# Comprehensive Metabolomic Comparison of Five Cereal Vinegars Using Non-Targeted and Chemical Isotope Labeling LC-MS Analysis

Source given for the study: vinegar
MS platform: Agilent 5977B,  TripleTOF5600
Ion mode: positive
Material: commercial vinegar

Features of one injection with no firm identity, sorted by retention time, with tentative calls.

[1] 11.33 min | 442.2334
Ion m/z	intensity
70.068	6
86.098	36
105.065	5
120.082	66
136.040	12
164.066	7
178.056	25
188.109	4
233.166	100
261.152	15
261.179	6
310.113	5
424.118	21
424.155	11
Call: Ion formula probably C24H32N3O5+. (p = 0.86).
Assigned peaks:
- 261.152 C19H19N+•
- 233.166 C14H21N2O+
- 164.066 C4H10N3O4+
- 136.040 C7H6NO2+
- 120.082 C8H10N+
- 105.065 C3H9N2O2+
- 86.098 C5H12N+
Candidates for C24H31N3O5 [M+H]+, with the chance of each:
- Phe-Leu-Tyr, CC(C)CC(NC(=O)C(N)Cc1ccccc1)C(=O)NC(Cc1ccc(O)cc1)C(=O)O, p=30%
- Ile-Phe-Tyr, CCC(C)C(N)C(=O)NC(Cc1ccccc1)C(=O)NC(Cc1ccc(O)cc1)C(=O)O, p=12%
- Leu-Phe-Tyr, CC(C)CC(N)C(=O)NC(Cc1ccccc1)C(=O)NC(Cc1ccc(O)cc1)C(=O)O, p=11%
- Phe-Ile-Tyr, CCC(C)C(NC(=O)C(N)Cc1ccccc1)C(=O)NC(Cc1ccc(O)cc1)C(=O)O, p=9%
- something else, p=38%

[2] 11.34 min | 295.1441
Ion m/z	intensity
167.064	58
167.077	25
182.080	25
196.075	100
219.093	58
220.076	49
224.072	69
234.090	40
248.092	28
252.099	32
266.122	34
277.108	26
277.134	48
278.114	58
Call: Mass differences fit H2O to 277.134. No formula scored well. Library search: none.

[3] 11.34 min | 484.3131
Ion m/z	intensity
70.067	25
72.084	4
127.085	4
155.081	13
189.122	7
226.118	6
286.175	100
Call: C23H42N5O6+; most likely C23H41N5O6 as [M+H]+. No structure assigned. (p = 0.80).
Assigned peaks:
- 286.175 C13H24N3O4+
- 226.118 C10H16N3O3+
- 155.081 C7H11N2O2+

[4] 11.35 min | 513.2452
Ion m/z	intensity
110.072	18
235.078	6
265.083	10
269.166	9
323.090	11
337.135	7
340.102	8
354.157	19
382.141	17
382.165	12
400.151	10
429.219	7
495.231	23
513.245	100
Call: No formula scored well. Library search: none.

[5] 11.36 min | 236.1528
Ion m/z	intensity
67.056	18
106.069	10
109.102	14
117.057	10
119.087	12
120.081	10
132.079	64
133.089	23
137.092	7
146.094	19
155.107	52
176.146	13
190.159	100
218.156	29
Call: No formula scored well. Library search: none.

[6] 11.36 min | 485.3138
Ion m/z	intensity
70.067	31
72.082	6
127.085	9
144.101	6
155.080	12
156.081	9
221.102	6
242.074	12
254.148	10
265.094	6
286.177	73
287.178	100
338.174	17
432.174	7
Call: Ion formula probably C23H42N5O6+. The selected precursor is its M+1 isotope peak.

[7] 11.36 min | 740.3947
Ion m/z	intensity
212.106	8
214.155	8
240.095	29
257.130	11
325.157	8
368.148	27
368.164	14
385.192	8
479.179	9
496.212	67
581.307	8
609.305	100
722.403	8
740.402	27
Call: Ion formula probably C35H55N7NaO9+. (p = 0.57)

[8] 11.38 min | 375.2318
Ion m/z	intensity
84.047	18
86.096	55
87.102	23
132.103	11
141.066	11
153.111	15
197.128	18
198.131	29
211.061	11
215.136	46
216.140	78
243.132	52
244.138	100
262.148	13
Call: Ion formula probably C17H32N3O6+. The selected precursor is its M+1 isotope peak.

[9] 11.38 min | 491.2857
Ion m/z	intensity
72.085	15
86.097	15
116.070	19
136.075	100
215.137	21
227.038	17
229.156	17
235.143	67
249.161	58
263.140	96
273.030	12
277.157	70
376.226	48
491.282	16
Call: Ion formula probably C25H39N4O6+. (p = 0.84).
Assigned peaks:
- 491.282 C25H39N4O6+ precursor
- 263.140 C14H19N2O3+
- 249.161 C14H21N2O2+
- 235.143 C13H19N2O2+
- 229.156 C11H21N2O3+
- 136.075 C8H10NO+
- 116.070 C5H10NO2+
- 86.097 C5H12N+
Candidates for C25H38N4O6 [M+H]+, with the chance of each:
- tyrosyl-l-valyl-l-prolyl-l-leucine, CC(C)CC(NC(=O)C1CCCN1C(=O)C(NC(=O)C(N)Cc1ccc(O)cc1)C(C)C)C(=O)O, p=6%
- CC(C)CC(N)C(=O)NC(Cc1ccc(O)cc1)C(=O)NC(C(=O)N1CCCC1C(=O)O)C(C)C (in silico), p=3%
- CC(C)CC(NC(=O)C(Cc1ccc(O)cc1)NC(=O)C(N)C(C)C)C(=O)N1CCCC1C(=O)O (in silico), p=3%
- something else, p=88%

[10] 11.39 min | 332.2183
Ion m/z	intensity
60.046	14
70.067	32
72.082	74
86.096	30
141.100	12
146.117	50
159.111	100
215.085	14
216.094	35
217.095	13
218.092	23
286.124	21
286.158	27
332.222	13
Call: Ion formula probably C15H30N3O5+.

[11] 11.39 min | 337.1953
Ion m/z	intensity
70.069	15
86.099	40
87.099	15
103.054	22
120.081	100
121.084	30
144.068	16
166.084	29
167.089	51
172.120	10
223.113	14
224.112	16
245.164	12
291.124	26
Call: [M+H]+ of C17H25N3O4; a weak lead is Ile-Gly-Phe, CCC(C)C(N)C(=O)NCC(=O)NC(Cc1ccccc1)C(=O)O or something close to it. Likely class: Polypeptides. The selected precursor is its M+1 isotope peak. (p = 0.52)

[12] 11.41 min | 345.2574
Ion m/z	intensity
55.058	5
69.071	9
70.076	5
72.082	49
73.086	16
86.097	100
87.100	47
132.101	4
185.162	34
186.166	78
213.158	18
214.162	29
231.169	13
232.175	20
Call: By mass alone: 86.097 C5H12N+, 69.071 C5H9+. Commonly read as 86.097 (leucine or isoleucine immonium), though other structures fit. No formula scored well. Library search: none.

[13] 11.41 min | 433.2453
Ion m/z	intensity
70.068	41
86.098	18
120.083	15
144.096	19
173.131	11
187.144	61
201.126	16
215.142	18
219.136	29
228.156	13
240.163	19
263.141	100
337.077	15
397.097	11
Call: Ion formula probably C22H33N4O5+. (p = 0.57).
Assigned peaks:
- 263.141 C19H19O+
- 240.163 C16H20N2+•
- 219.136 C12H17N3O+•
- 201.126 C12H15N3+•
- 187.144 C9H19N2O2+
- 86.098 C5H12N+
Candidates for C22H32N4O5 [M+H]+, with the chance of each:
- CC(N)C(=O)NC(C(=O)N1CCCC1C(=O)NC(Cc1ccccc1)C(=O)O)C(C)C, p=18%
- CC(C)CC(NC(=O)CN)C(=O)N1CCCC1C(=O)NC(Cc1ccccc1)C(=O)O (in silico), p=3%
- CCC(C)C(NC(=O)CN)C(=O)N1CCCC1C(=O)NC(Cc1ccccc1)C(=O)O (in silico), p=3%
- something else, p=76%

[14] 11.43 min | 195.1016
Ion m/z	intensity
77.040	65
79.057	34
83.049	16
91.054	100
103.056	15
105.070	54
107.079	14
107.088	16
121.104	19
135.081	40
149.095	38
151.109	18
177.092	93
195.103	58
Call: C11H15O3+; most likely C11H14O3 as [M+H]+. No structure assigned. A better scan would help confirm this. (p = 0.88).
Assigned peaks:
- 195.103 C11H15O3+ precursor
- 177.092 C11H13O2+
- 149.095 C10H13O+
- 135.081 C9H11O+
- 105.070 C8H9+
- 91.054 C7H7+
- 83.049 C5H7O+
- 77.040 C6H5+

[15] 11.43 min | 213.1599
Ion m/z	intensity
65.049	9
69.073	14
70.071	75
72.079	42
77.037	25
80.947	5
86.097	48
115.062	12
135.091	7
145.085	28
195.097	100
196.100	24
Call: The ion is C11H21N2O2+. May be an in-source fragment. Some main peaks are unassigned, so the spectrum may be mixed.

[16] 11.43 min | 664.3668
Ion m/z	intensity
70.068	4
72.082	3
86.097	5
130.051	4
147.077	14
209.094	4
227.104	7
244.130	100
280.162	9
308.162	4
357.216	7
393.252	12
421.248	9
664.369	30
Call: C31H50N7O9+; most likely C31H49N7O9 as [M+H]+. No structure assigned. (p = 0.89).
Assigned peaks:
- 664.369 C31H50N7O9+ precursor
- 421.248 C26H33N2O3+
- 280.162 C9H22N5O5+
- 147.077 C5H11N2O3+
- 86.097 C5H12N+

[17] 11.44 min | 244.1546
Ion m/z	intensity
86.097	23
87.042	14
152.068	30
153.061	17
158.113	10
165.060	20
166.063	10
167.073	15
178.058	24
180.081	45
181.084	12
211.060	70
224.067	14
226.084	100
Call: By mass alone: 86.097 C5H12N+. Commonly read as 86.097 (leucine or isoleucine immonium), though other structures fit. No formula scored well. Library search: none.

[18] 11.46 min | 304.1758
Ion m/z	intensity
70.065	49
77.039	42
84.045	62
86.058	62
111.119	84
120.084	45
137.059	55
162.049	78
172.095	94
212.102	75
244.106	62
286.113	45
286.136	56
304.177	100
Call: By mass alone: 84.045 C4H6NO+, 77.039 C6H5+, 70.065 C4H8N+. Commonly read as 84.045 (glutamate or glutamine fragment), 70.065 (proline immonium), though other structures fit. No formula scored well. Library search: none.

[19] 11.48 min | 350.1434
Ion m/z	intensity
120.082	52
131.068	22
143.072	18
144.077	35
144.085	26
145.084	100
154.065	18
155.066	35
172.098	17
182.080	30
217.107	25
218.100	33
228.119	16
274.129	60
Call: By mass alone: 120.082 C8H10N+. Commonly read as 120.082 (phenylalanine immonium), though other structures fit. No formula scored well. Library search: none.

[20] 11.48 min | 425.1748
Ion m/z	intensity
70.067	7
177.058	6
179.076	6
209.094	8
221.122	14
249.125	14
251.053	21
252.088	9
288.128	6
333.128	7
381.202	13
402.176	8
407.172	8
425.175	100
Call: No formula scored well. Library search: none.

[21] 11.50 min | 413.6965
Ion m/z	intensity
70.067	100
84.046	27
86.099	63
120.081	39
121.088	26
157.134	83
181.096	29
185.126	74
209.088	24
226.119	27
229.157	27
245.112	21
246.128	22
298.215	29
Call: By mass alone: 120.081 C8H10N+. Commonly read as 120.081 (phenylalanine immonium), though other structures fit. No formula scored well. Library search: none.

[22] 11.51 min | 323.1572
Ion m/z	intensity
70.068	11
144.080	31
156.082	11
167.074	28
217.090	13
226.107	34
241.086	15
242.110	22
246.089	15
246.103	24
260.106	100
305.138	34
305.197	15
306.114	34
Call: By mass alone: 144.080 C10H10N+. No formula scored well. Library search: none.

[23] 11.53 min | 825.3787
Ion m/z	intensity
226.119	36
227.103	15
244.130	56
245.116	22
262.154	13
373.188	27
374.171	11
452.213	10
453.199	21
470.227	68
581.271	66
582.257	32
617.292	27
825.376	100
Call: No formula scored well. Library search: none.

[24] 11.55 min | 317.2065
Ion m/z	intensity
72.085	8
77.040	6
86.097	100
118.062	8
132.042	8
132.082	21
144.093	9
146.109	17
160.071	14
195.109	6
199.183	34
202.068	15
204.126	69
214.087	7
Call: Ion formula probably C15H29N2O5+. (p = 0.57).
Assigned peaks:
- 204.126 C12H16N2O+•
- 146.109 C11H14+•
- 132.082 C9H10N+
- 86.097 C5H12N+

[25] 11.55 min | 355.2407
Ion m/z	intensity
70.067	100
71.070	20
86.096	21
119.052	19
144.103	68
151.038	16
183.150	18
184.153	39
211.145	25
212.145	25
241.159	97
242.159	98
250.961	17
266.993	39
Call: Ion formula probably C18H32N3O4+. The selected precursor is its M+1 isotope peak.

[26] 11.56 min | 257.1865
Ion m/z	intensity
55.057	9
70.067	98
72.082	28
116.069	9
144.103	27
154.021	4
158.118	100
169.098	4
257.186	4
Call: Ion formula probably C13H25N2O3+. A better scan would help confirm this.

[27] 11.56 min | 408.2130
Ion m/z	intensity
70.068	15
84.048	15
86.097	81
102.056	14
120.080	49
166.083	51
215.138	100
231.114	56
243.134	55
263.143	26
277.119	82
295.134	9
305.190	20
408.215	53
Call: [M+H]+ of C20H29N3O6; a weak lead is Ile-Glu-Phe, CCC(C)C(N)C(=O)NC(CCC(=O)O)C(=O)NC(Cc1ccccc1)C(=O)O or something close to it. (p = 0.52).
Assigned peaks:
- 408.215 C20H30N3O6+ precursor
- 295.134 C19H19O3+
- 277.119 C14H17N2O4+
- 263.143 C19H19O+
- 243.134 C11H19N2O4+
- 231.114 C13H15N2O2+
- 215.138 C10H19N2O3+
- 120.080 C8H10N+
- 86.097 C5H12N+
Candidates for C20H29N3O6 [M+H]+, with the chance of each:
- Ile-Glu-Phe, CCC(C)C(N)C(=O)NC(CCC(=O)O)C(=O)NC(Cc1ccccc1)C(=O)O, p=34%
- Leu-Glu-Phe, CC(C)CC(N)C(=O)NC(CCC(=O)O)C(=O)NC(Cc1ccccc1)C(=O)O, p=9%
- Glu-Ile-Phe, CCC(C)C(NC(=O)C(N)CCC(=O)O)C(=O)NC(Cc1ccccc1)C(=O)O, p=4%
- something else, p=53%

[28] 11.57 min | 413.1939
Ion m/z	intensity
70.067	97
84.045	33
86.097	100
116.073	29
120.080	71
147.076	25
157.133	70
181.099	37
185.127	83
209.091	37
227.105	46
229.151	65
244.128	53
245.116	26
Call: By mass alone: 147.076 C5H11N2O3+, 86.097 C5H12N+, 84.045 C4H6NO+. Commonly read as 86.097 (leucine or isoleucine immonium), 84.045 (glutamate or glutamine fragment), though other structures fit. No formula scored well. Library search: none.

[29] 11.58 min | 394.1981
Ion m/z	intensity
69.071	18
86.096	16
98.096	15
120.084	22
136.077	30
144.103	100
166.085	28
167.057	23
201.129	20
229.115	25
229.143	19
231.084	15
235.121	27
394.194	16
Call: C19H28N3O6+; most likely C19H27N3O6 as [M+H]+. No structure assigned. A better scan would help confirm this. (p = 0.91).
Assigned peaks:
- 394.194 C19H28N3O6+ precursor
- 235.121 C13H17NO3+•
- 231.084 C8H13N3O5+•
- 229.143 C12H21O4+
- 201.129 C14H17O+
- 167.057 C8H9NO3+•
- 144.103 C7H14NO2+
- 98.096 C6H12N+
- 86.096 C5H12N+
- 69.071 C5H9+
